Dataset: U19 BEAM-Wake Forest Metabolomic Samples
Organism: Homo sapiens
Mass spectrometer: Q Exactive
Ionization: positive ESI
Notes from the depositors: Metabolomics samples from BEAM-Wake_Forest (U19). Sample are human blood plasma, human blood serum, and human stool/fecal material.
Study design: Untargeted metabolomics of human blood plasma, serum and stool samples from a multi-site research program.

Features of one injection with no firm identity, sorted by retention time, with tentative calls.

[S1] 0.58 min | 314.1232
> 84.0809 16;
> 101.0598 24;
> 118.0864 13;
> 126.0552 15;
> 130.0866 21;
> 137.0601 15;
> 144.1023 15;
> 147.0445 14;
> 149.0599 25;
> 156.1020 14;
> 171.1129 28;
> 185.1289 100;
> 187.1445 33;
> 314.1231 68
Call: Ion formula C14H20NO7+; adduct and structure open. A better scan would help confirm this. Estimated probability 0.97.
Peak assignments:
  84.0809: C5H10N+
  101.0598: C5H9O2+
  118.0864: C5H12NO2+ loss of C9H8O5
  126.0552: C6H8NO2+ loss of C8H12O5
  130.0866: C6H12NO2+ loss of C8H8O5
  137.0601: C8H9O2+ loss of C6H11NO5
  144.1023: C7H14NO2+ loss of C7H6O5
  147.0445: C9H7O2+ loss of C5H13NO5
  149.0599: C9H9O2+ loss of C5H11NO5
  156.1020: C8H14NO2+ loss of C6H6O5
  314.1231: C14H20NO7+ precursor

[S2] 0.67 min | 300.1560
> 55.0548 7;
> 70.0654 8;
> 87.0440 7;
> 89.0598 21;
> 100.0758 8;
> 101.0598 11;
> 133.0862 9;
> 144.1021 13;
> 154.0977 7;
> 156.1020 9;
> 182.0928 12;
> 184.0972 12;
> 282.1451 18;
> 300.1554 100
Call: Best ion formula, uncertain: C13H22N3O5+. Estimated probability 0.75.
Peak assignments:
  55.0548: C4H7+
  70.0654: C4H8N+
  87.0440: C4H7O2+
  89.0598: C4H9O2+
  100.0758: C5H10NO+
  101.0598: C5H9O2+ loss of C8H13N3O3
  133.0862: C6H13O3+ loss of C7H9N3O2
  144.1021: C7H14NO2+ loss of C6H8N2O3
  154.0977: C7H12N3O+ loss of C6H10O4
  156.1020: C8H14NO2+ loss of C5H8N2O3
  182.0928: C8H12N3O2+ loss of C5H10O3
  184.0972: C9H14NO3+ loss of C4H8N2O2
  282.1451: C13H20N3O4+ loss of H2O
  300.1554: C13H22N3O5+ precursor

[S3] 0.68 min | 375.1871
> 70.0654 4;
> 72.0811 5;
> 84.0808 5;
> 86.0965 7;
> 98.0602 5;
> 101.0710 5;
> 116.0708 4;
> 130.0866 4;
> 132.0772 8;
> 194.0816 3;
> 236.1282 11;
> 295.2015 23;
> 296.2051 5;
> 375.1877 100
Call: Likely formula C15H26N4O7 ([M+H]+, ion C15H27N4O7+). A better scan would help confirm this. Estimated probability 0.89.
Peak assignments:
  70.0654: C4H8N+
  72.0811: C4H10N+
  84.0808: C5H10N+
  86.0965: C5H12N+
  98.0602: C5H8NO+
  101.0710: C4H9N2O+
  116.0708: C5H10NO2+
  130.0866: C6H12NO2+
  132.0772: C4H10N3O2+
  194.0816: C10H12NO3+ loss of C5H15N3O4
  236.1282: C13H18NO3+ loss of C2H9N3O4
  375.1877: C15H27N4O7+ precursor

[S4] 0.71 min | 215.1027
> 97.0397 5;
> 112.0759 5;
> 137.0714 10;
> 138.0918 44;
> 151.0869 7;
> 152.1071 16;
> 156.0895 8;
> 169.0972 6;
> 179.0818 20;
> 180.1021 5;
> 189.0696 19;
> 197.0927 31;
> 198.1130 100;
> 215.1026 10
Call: Likely formula C9H14N2O4 ([M+H]+, ion C9H15N2O4+). Much of the strong signal is not assigned to this ion.

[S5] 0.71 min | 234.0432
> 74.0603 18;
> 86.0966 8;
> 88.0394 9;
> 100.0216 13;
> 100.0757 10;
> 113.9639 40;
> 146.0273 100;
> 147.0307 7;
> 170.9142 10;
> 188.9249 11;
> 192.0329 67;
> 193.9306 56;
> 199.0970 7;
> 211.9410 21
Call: Likely formula C8H11NO5S ([M+H]+, ion C8H12NO5S+). Estimated probability 0.90.
Peak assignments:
  74.0603: C3H8NO+ loss of C5H4O4S
  86.0966: C5H12N+ loss of C3O5S
  88.0394: C3H6NO2+ loss of C5H6O3S
  100.0216: C4H6NS+ loss of C4H6O5
  100.0757: C5H10NO+ loss of C3H2O4S
  113.9639: C3NO2S+ loss of C5H12O3
  146.0273: C5H8NO2S+ loss of C3H4O3
  192.0329: C6H10NO4S+ loss of C2H2O
Possible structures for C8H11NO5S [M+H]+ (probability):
  3-acetyl-2-methyl-1,3-thiazolidine-2,4-dicarboxylic acid, CC(=O)N1C(C(=O)O)CSC1(C)C(=O)O 43%
  3-acetylsulfanyl-2-(2-oxopropanoylamino)propanoic acid, CC(=O)SCC(NC(=O)C(C)=O)C(=O)O 4%
  not listed 53%

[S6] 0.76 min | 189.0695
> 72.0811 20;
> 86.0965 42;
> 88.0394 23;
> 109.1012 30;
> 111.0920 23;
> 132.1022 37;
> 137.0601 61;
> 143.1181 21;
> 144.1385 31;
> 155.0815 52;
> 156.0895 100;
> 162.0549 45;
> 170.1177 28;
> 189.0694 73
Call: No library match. No formula scored well. Mass differences fit H2S to 155.0815. By mass alone: 155.0815 C7H11N2O2+, 111.0920 C6H11N2+, 109.1012 C8H13+, 88.0394 C3H6NO2+, 86.0965 C5H12N+, 72.0811 C4H10N+. Possible markers: 86.0965 (leucine or isoleucine immonium).

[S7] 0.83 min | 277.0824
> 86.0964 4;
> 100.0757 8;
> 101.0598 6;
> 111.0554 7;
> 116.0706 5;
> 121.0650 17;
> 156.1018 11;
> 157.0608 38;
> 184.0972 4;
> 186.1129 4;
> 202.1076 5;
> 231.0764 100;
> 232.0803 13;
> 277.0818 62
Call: Best ion formula, uncertain: C13H13N2O5+. A better scan would help confirm this. Estimated probability 0.71.
Peak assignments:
  101.0598: C5H9O2+ loss of C8H4N2O3
  111.0554: C5H7N2O+ loss of C8H6O4
  121.0650: C8H9O+ loss of C5H4N2O4
  157.0608: C6H9N2O3+ loss of C7H4O2
  231.0764: C12H11N2O3+ loss of CH2O2
  277.0818: C13H13N2O5+ precursor

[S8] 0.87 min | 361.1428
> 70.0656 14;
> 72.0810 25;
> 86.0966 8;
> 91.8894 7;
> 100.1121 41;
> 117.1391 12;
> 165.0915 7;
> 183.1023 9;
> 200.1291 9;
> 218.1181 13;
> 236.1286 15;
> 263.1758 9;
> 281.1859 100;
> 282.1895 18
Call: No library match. Ranked ion formulas (unconfirmed): C15H25N2O6S+ (73% of fragment height). Mass differences fit SO3 to 281.1859. By mass alone: 165.0915 C10H13O2+, 117.1391 C6H17N2+, 100.1121 C6H14N+, 86.0966 C5H12N+, 72.0810 C4H10N+, 70.0656 C4H8N+.

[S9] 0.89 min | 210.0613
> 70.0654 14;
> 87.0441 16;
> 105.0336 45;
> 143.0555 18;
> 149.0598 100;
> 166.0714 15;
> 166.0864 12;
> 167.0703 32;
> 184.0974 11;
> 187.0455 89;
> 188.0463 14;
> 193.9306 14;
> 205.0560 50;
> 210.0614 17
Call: Best ion formula, uncertain: C6H12NO7+. A better scan would help confirm this. Much of the strong signal is not assigned to this ion.

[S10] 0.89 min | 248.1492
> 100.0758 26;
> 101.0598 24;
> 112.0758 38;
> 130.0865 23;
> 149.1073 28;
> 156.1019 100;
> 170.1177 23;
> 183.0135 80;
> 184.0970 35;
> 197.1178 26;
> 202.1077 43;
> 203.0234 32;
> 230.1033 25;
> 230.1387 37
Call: Likely formula C11H21NO5 ([M+H]+, ion C11H22NO5+). Estimated probability 0.82.
Peak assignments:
  100.0758: C5H10NO+ loss of C6H12O4
  101.0598: C5H9O2+ loss of C6H13NO3
  112.0758: C6H10NO+ loss of C5H12O4
  130.0865: C6H12NO2+ loss of C5H10O3
  156.1019: C8H14NO2+ loss of C3H8O3
  170.1177: C9H16NO2+ loss of C2H6O3
  184.0970: C9H14NO3+ loss of C2H8O2
  202.1077: C9H16NO4+ loss of C2H6O
  230.1387: C11H20NO4+ loss of H2O

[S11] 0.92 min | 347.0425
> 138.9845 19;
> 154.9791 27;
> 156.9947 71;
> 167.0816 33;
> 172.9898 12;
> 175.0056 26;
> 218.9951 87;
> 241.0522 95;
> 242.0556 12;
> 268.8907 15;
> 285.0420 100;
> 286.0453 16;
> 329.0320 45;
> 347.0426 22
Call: Reads as metal adduct ion. Estimated probability 0.59.

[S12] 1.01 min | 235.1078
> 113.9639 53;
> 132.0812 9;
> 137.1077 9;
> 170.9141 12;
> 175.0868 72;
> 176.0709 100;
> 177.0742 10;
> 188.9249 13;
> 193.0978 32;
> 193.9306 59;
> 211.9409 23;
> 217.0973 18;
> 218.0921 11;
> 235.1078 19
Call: Likely formula C12H14N2O3 ([M+H]+, ion C12H15N2O3+). Estimated probability 0.79.
Peak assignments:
  132.0812: C9H10N+ loss of C3H5NO3
  137.1077: C8H13N2+ loss of C4H2O3
  175.0868: C10H11N2O+ loss of C2H4O2
  176.0709: C10H10NO2+ loss of C2H5NO
  193.0978: C10H13N2O2+ loss of C2H2O
  217.0973: C12H13N2O2+ loss of H2O
  235.1078: C12H15N2O3+ precursor

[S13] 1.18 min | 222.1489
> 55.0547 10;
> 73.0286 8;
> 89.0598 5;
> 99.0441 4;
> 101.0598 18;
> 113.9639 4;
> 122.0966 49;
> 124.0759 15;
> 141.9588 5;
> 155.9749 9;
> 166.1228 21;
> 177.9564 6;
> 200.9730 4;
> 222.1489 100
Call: Best ion formula, uncertain: C13H20NO2+. Estimated probability 0.77.
Peak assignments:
  55.0547: C4H7+ loss of C9H13NO2
  73.0286: C3H5O2+ loss of C10H15N
  99.0441: C5H7O2+ loss of C8H13N
  101.0598: C5H9O2+ loss of C8H11N
  122.0966: C8H12N+ loss of C5H8O2
  124.0759: C7H10NO+ loss of C6H10O
  166.1228: C10H16NO+ loss of C3H4O
  222.1489: C13H20NO2+ precursor

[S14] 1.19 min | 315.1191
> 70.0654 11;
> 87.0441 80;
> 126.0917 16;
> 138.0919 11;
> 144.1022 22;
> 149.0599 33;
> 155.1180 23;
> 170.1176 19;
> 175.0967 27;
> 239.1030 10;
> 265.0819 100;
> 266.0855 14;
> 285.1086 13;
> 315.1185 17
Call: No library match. Ranked ion formulas (unconfirmed): C13H19N2O7+ (89% of fragment height). Top candidate: [M+H]+ of C13H18N2O7. Under C13H19N2O7+: fragment formulas: 285.1086 C12H17N2O6+, 265.0819 C12H13N2O5+, 239.1030 C11H15N2O4+, 175.0967 C8H15O4+, 170.1176 C9H16NO2+, 155.1180 C8H15N2O+, 149.0599 C9H9O2+, 144.1022 C7H14NO2+, 138.0919 C8H12NO+, 126.0917 C7H12NO+, 87.0441 C4H7O2+, 70.0654 C4H8N+. Mass differences fit CH2O to 285.1086.

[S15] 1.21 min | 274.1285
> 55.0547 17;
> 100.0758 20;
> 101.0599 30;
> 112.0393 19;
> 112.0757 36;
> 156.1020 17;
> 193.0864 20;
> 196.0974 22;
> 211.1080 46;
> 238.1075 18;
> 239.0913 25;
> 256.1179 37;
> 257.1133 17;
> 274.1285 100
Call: Best ion formula, uncertain: C12H20NO6+. Estimated probability 0.78.
Peak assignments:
  55.0547: C4H7+
  100.0758: C5H10NO+ loss of C7H10O5
  101.0599: C5H9O2+ loss of C7H11NO4
  112.0393: C5H6NO2+ loss of C7H14O4
  112.0757: C6H10NO+ loss of C6H10O5
  156.1020: C8H14NO2+ loss of C4H6O4
  193.0864: C11H13O3+ loss of CH7NO3
  196.0974: C10H14NO3+ loss of C2H6O3
  238.1075: C12H16NO4+ loss of 2 H2O
  239.0913: C12H15O5+ loss of H2O + NH3
  256.1179: C12H18NO5+ loss of H2O
  274.1285: C12H20NO6+ precursor

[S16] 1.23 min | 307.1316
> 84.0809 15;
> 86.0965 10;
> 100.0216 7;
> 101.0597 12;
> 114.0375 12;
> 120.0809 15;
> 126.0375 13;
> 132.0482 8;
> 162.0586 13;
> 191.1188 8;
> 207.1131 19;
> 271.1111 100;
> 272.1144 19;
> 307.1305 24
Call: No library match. Ranked ion formulas (unconfirmed): C12H23N2O5S+ (82% of fragment height). Mass differences fit 2 H2O to 271.1111. By mass alone: 120.0809 C8H10N+, 101.0597 C5H9O2+, 86.0965 C5H12N+, 84.0809 C5H10N+. Possible markers: 120.0809 (phenylalanine immonium).

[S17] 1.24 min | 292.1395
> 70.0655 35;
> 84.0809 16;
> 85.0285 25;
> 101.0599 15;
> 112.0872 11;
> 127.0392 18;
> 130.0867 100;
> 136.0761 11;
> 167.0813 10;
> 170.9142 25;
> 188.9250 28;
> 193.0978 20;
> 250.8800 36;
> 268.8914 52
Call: Likely formula C12H21NO7 ([M+H]+, ion C12H22NO7+). Estimated probability 0.75.
Peak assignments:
  70.0655: C4H8N+
  84.0809: C5H10N+
  85.0285: C4H5O2+
  101.0599: C5H9O2+ loss of C7H13NO5
  127.0392: C6H7O3+ loss of C6H15NO4
  130.0867: C6H12NO2+ loss of C6H10O5
  136.0761: C8H10NO+ loss of C4H12O6

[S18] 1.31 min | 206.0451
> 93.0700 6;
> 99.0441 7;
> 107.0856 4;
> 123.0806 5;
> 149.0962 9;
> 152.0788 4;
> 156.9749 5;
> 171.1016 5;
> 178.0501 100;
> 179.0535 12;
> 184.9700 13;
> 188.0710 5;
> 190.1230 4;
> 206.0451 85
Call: Tentatively xanthurenic acid, O=C(O)c1cc(O)c2cccc(O)c2n1 (C10H7NO4, [M+H]+). A better scan would help confirm this. Estimated probability 0.54.
Peak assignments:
  178.0501: C9H8NO3+ loss of CO
  206.0451: C10H8NO4+ precursor
Possible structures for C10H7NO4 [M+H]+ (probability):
  xanthurenic acid, O=C(O)c1cc(O)c2cccc(O)c2n1 54%
  not listed 46%

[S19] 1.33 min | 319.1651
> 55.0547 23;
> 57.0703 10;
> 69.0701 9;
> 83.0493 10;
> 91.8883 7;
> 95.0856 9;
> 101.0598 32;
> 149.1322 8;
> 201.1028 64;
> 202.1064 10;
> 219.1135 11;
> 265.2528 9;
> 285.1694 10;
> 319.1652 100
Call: Best ion formula, uncertain: C17H23N2O4+. Estimated probability 0.54.
Peak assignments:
  55.0547: C4H7+
  57.0703: C4H9+
  69.0701: C5H9+
  83.0493: C5H7O+
  95.0856: C7H11+
  101.0598: C5H9O2+
  149.1322: C11H17+ loss of C6H6N2O4
  201.1028: C12H13N2O+ loss of C5H10O3
  219.1135: C12H15N2O2+ loss of C5H8O2
  319.1652: C17H23N2O4+ precursor
Possible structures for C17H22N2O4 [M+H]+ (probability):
  CC(C)(C)OC(=O)N1CCC2(CC1)OC(=O)Nc1ccccc12 15%
  not listed 85%

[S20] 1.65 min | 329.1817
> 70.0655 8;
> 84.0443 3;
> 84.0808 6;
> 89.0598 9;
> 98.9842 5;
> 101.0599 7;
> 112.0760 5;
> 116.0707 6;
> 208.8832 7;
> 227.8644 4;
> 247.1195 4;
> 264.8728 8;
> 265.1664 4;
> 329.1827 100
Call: Best ion formula, uncertain: C14H25N4O5+. A better scan would help confirm this. Estimated probability 0.81.
Peak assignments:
  70.0655: C4H8N+
  84.0443: C4H6NO+
  84.0808: C5H10N+
  89.0598: C4H9O2+
  101.0599: C5H9O2+
  112.0760: C6H10NO+
  116.0707: C5H10NO2+
  247.1195: C12H15N4O2+ loss of C2H10O3
  265.1664: C13H21N4O2+ loss of CH2O2 + H2O
  329.1827: C14H25N4O5+ precursor

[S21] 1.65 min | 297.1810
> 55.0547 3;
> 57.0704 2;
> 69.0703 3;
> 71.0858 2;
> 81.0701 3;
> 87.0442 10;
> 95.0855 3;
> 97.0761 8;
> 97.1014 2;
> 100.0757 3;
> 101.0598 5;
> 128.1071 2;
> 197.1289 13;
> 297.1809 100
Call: Best ion formula, uncertain: C15H25N2O4+. Estimated probability 0.53.
Peak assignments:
  55.0547: C4H7+
  57.0704: C4H9+
  69.0703: C5H9+
  71.0858: C5H11+
  81.0701: C6H9+
  87.0442: C4H7O2+
  95.0855: C7H11+
  97.0761: C5H9N2+
  97.1014: C7H13+
  100.0757: C5H10NO+ loss of C10H15NO3
  101.0598: C5H9O2+ loss of C10H16N2O2
  128.1071: C7H14NO+ loss of C8H11NO3
  197.1289: C10H17N2O2+ loss of C5H8O2
  297.1809: C15H25N2O4+ precursor

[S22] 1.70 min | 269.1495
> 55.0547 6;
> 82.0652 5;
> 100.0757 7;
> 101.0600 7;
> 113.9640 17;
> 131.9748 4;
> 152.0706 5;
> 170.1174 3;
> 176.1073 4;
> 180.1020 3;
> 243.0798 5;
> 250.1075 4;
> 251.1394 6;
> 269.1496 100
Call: Best ion formula, uncertain: C13H21N2O4+. Another ion of the same compound would help confirm this. Estimated probability 0.86.
Peak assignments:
  55.0547: C4H7+
  82.0652: C5H8N+ loss of C8H13NO4
  100.0757: C5H10NO+ loss of C8H11NO3
  101.0600: C5H9O2+ loss of C8H12N2O2
  152.0706: C8H10NO2+ loss of C5H11NO2
  170.1174: C9H16NO2+ loss of C4H5NO2
  176.1073: C11H14NO+ loss of C2H7NO3
  180.1020: C10H14NO2+ loss of C3H7NO2
  251.1394: C13H19N2O3+ loss of H2O
  269.1496: C13H21N2O4+ precursor

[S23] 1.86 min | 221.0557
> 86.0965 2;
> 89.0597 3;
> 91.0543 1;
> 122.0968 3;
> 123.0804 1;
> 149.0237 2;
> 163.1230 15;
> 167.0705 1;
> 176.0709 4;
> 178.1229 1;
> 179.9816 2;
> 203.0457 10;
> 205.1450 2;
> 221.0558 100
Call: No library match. No formula scored well. Mass differences fit H2O to 203.0457. By mass alone: 123.0804 C8H11O+, 91.0543 C7H7+, 89.0597 C4H9O2+. Possible markers: 89.0597 (polyethylene glycol unit).

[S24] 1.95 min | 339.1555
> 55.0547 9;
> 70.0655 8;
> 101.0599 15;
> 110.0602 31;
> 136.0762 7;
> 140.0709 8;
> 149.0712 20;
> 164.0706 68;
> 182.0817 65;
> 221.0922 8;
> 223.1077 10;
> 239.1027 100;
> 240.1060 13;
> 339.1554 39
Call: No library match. Ranked ion formulas (unconfirmed): C16H23N2O6+ (89% of fragment height). By mass alone: 140.0709 C7H10NO2+, 136.0762 C8H10NO+, 110.0602 C6H8NO+, 101.0599 C5H9O2+, 70.0655 C4H8N+, 55.0547 C4H7+.

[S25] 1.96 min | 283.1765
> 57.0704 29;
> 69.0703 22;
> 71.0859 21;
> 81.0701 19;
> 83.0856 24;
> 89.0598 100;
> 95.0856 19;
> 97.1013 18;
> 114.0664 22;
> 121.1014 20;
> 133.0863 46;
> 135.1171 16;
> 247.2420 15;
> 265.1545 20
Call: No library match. Ranked ion formulas (unconfirmed): C13H23N4O3+ (91% of fragment height). Under C13H23N4O3+: assigned ions: 135.1171 C10H15+, 121.1014 C9H13+, 114.0664 C4H8N3O+, 97.1013 C7H13+, 95.0856 C7H11+, 83.0856 C6H11+, 81.0701 C6H9+, 71.0859 C5H11+, 69.0703 C5H9+, 57.0704 C4H9+.

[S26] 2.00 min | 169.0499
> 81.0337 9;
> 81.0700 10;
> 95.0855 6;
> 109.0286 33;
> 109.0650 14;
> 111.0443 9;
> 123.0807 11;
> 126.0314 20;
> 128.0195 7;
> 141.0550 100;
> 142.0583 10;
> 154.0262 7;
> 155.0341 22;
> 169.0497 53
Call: Likely formula C8H8O4 ([M+H]+, ion C8H9O4+). Estimated probability 0.82.
Peak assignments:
  81.0337: C5H5O+ loss of C3H4O3
  81.0700: C6H9+ loss of C2O4
  109.0286: C6H5O2+ loss of C2H4O2
  111.0443: C6H7O2+ loss of C2H2O2
  126.0314: C6H6O3+•
  141.0550: C7H9O3+ loss of CO
  155.0341: C7H7O4+ loss of CH2
  169.0497: C8H9O4+ precursor

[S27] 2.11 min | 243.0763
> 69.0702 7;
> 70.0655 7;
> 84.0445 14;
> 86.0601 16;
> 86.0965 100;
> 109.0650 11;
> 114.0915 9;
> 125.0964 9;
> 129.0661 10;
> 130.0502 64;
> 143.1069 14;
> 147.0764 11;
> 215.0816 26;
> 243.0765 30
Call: Ion formula C13H11N2O3+; adduct and structure open. Another ion of the same compound would help confirm this.

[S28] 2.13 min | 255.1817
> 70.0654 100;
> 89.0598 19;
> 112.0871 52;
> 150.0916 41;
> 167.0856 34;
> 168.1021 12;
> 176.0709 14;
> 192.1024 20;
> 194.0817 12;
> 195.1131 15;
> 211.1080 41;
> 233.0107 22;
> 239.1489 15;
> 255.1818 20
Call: Best ion formula, uncertain: C12H23N4O2+. Another ion of the same compound would help confirm this. Estimated probability 0.88.
Peak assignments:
  70.0654: C4H8N+ loss of C8H15N3O2
  112.0871: C5H10N3+ loss of C7H13NO2
  150.0916: C9H12NO+ loss of C3H11N3O
  168.1021: C9H14NO2+ loss of C3H9N3
  195.1131: C10H15N2O2+ loss of C2H8N2
  255.1818: C12H23N4O2+ precursor

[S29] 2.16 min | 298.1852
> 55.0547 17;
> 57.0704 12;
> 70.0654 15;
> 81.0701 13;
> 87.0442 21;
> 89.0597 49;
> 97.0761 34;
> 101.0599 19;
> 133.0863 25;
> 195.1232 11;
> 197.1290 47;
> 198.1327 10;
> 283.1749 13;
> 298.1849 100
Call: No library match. No formula scored well. By mass alone: 133.0863 C6H13O3+, 101.0599 C5H9O2+, 97.0761 C5H9N2+, 89.0597 C4H9O2+, 87.0442 C4H7O2+, 81.0701 C6H9+, 70.0654 C4H8N+, 57.0704 C4H9+, 55.0547 C4H7+. Possible markers: 133.0863 (polyethylene glycol unit), 89.0597 (polyethylene glycol unit), 70.0654 (proline immonium).
